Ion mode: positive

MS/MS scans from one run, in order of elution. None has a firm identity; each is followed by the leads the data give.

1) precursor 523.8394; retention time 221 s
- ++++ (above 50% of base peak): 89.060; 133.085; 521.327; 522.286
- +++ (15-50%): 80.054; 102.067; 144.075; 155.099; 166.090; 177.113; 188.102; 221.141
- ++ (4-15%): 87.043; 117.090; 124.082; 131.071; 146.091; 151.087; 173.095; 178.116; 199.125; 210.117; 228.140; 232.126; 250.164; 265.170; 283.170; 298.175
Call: By mass alone: 151.087 C8H11N2O+, 89.060 C4H9O2+.

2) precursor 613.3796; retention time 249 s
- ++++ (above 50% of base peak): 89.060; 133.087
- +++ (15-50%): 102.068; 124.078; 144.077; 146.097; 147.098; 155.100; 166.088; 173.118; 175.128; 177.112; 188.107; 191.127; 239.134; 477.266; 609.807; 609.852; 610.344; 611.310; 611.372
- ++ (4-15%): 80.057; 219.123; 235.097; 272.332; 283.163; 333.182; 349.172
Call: Best ion formula, uncertain: C29H57O13+. Some main peaks are unassigned, so the spectrum may be mixed.

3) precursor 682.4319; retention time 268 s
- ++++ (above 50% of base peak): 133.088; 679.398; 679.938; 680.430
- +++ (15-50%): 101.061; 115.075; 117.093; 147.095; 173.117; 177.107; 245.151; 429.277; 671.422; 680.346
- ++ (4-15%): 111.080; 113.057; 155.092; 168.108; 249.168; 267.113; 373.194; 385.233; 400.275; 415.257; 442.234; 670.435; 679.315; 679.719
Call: Best ion formula, uncertain: C40H60NO8+. Another ion of the same compound would help confirm this.

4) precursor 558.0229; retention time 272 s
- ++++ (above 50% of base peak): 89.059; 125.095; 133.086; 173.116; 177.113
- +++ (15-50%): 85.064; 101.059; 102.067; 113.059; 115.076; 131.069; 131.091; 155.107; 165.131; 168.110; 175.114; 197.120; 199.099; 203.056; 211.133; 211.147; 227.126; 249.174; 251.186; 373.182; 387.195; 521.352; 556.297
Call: By mass alone: 155.107 C9H15O2+, 89.059 C4H9O2+.

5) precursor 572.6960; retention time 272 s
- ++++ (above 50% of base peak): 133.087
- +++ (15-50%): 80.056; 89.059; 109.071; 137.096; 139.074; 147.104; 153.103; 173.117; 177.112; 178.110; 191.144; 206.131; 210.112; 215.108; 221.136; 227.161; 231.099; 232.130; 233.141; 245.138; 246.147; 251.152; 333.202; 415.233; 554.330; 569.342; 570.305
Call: By mass alone: 137.096 C9H13O+.

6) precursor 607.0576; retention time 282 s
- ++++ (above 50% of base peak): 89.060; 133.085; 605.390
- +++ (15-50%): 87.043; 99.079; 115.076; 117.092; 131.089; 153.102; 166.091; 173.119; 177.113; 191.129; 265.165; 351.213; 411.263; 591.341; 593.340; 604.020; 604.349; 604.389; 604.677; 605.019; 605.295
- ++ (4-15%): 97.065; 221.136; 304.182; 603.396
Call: By mass alone: 153.102 C8H13N2O+, 115.076 C6H11O2+, 97.065 C6H9O+, 89.060 C4H9O2+.

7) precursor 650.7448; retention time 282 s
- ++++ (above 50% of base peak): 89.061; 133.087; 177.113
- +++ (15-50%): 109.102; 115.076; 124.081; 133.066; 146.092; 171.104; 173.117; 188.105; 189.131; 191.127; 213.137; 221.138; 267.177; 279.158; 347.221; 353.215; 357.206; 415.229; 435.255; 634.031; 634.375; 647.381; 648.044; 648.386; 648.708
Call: By mass alone: 173.117 C9H17O3+, 146.092 C5H12N3O2+.

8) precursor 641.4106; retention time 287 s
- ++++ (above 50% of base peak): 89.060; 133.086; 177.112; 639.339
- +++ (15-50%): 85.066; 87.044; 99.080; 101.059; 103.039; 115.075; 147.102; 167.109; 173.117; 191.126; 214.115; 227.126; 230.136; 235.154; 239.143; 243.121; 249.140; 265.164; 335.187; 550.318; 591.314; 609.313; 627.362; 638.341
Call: Best ion formula, uncertain: C31H61O13+.

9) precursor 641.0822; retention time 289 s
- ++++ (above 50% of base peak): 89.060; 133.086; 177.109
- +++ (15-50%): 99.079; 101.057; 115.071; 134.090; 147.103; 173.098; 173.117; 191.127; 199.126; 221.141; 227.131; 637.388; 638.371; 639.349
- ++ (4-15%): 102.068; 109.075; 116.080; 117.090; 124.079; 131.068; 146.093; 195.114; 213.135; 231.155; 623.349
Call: By mass alone: 173.117 C9H17O3+.

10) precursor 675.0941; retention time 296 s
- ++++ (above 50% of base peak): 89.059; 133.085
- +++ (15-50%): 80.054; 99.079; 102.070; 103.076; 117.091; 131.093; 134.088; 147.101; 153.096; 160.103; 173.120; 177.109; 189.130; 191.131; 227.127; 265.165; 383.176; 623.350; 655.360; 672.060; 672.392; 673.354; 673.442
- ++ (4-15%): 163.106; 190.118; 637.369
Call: By mass alone: 117.091 C6H13O2+, 103.076 C5H11O2+, 89.059 C4H9O2+.

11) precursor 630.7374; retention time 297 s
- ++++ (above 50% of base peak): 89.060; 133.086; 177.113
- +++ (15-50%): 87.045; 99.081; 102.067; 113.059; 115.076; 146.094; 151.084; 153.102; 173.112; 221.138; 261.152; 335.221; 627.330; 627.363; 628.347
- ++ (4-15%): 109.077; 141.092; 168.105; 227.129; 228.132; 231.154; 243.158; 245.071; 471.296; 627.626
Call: By mass alone: 153.102 C8H13N2O+, 115.076 C6H11O2+.

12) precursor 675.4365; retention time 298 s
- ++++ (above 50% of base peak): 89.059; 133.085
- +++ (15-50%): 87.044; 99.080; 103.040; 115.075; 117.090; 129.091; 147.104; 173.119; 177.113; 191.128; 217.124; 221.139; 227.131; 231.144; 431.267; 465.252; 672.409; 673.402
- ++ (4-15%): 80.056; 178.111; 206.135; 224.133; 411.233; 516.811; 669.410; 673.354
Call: By mass alone: 129.091 C7H13O2+, 87.044 C4H7O2+.

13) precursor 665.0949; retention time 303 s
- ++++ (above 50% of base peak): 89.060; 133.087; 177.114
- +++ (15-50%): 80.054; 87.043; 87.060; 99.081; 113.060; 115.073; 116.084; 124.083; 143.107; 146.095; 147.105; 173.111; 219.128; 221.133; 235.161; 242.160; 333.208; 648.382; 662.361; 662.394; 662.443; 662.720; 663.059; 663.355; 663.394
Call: By mass alone: 113.060 C6H9O2+, 89.060 C4H9O2+.

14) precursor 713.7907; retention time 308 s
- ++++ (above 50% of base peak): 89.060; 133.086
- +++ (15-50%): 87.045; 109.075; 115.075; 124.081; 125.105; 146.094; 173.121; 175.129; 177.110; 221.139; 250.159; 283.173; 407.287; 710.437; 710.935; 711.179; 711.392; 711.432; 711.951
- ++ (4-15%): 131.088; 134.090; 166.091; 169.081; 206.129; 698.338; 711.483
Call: By mass alone: 115.075 C6H11O2+, 89.060 C4H9O2+.

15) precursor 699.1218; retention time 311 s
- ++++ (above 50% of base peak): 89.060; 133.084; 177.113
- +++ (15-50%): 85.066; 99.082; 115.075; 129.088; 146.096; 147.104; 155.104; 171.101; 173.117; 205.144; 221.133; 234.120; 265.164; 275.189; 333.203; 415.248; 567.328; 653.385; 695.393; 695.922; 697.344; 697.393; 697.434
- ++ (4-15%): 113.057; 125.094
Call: By mass alone: 173.117 C9H17O3+, 146.096 C10H12N+, 115.075 C6H11O2+, 89.060 C4H9O2+.

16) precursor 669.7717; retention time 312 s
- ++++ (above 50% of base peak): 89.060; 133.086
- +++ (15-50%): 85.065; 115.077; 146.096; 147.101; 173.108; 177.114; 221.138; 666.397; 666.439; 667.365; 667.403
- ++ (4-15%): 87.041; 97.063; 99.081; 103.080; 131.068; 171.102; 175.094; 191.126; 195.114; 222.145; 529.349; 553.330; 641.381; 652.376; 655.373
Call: By mass alone: 173.108 C11H13N2+, 147.101 C7H15O3+, 89.060 C4H9O2+, 85.065 C5H9O+.

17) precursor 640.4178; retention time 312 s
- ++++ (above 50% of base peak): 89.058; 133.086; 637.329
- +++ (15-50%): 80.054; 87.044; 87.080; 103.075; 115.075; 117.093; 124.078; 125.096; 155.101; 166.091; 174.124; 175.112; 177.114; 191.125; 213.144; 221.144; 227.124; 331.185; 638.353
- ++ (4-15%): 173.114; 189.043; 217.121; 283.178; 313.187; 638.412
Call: By mass alone: 174.124 C7H16N3O2+, 115.075 C6H11O2+, 103.075 C5H11O2+, 87.080 C5H11O+, 87.044 C4H7O2+.

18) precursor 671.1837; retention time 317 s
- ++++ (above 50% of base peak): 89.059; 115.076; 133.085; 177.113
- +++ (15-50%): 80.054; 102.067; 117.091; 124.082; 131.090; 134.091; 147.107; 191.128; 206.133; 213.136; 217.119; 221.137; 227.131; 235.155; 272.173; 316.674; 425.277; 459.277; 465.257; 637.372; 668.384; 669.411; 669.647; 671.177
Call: By mass alone: 117.091 C6H13O2+, 89.059 C4H9O2+.

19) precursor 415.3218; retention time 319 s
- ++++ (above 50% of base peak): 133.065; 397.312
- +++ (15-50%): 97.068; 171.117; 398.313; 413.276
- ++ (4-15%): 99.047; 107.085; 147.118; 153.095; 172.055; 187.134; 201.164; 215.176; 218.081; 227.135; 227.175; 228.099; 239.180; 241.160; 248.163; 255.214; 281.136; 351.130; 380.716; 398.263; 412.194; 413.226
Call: Mass differences fit H2O to 397.312. By mass alone: 171.117 C13H15+, 107.085 C8H11+.

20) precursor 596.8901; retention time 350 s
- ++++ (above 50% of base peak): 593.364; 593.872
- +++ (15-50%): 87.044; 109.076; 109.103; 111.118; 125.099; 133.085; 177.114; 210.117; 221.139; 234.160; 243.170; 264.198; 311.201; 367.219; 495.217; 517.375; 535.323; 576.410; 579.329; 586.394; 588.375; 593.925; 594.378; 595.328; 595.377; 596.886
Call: By mass alone: 109.076 C6H9N2+, 87.044 C4H7O2+.

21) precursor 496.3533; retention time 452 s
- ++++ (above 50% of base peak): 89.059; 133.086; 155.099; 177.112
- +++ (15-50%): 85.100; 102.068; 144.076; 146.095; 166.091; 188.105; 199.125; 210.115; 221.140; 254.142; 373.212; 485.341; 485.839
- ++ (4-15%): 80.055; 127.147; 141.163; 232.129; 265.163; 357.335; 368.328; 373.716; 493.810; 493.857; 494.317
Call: By mass alone: 144.076 C5H10N3O2+, 89.059 C4H9O2+.
